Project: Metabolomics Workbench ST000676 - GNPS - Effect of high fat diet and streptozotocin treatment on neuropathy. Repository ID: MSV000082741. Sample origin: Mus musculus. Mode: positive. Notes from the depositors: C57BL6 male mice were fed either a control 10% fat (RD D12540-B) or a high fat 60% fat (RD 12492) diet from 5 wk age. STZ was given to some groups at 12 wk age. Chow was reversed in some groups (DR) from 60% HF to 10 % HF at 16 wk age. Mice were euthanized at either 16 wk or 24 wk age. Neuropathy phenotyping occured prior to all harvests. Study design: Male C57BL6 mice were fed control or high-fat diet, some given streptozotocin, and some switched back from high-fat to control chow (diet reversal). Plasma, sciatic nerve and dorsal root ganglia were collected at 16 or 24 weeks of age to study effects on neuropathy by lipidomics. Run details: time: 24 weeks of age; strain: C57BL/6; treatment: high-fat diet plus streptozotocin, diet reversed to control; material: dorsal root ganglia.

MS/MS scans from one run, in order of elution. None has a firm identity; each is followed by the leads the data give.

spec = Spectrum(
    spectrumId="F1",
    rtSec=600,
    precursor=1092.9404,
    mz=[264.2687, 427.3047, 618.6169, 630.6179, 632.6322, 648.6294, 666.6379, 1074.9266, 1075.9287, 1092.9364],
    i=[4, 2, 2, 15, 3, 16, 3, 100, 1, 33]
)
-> Ion C66H126NO10+, likely [M+H]+ of C66H125NO10; structure open. Likely class: Sphingolipids. Confidence 0.99.
Annotated peaks: 1092.9364 C66H126NO10+ precursor; 1074.9266 C66H124NO9+; 648.6294 C42H82NO3+; 630.6179 C42H80NO2+
Ranked candidates for C66H125NO10 [M+H]+: CCCCCCC=CCCCCCCCCCC(=O)OC1C(OCC(NC(=O)C(O)CCCCCCCCCCCCCCCCCCCCCC)C(O)C=CCCCCCCCCCCCCC)OC(CO)C(O)C1O: 0.15; other: 0.85

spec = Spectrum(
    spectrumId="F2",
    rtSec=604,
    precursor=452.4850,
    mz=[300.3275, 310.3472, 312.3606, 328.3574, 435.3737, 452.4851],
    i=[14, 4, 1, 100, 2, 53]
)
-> Tentative composition C30H62NO+. A better scan would help confirm this. Confidence 0.80.
Annotated peaks: 452.4851 C30H62NO+ precursor; 328.3574 C21H46NO+; 300.3275 C19H42NO+

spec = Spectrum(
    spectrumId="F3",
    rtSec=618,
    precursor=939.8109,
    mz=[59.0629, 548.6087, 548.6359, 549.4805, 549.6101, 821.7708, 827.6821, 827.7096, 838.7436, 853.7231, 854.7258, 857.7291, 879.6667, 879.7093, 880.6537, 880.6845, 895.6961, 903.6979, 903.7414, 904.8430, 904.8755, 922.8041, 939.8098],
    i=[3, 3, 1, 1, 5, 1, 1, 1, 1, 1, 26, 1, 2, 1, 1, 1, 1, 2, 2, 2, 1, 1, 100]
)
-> Tentative composition C59H107N2O6+. Another ion of the same compound would help confirm this. Confidence 0.82.
Annotated peaks: 939.8098 C59H107N2O6+ precursor; 854.7258 C54H96NO6+; 853.7231 C55H97O6+; 549.6101 C37H77N2+
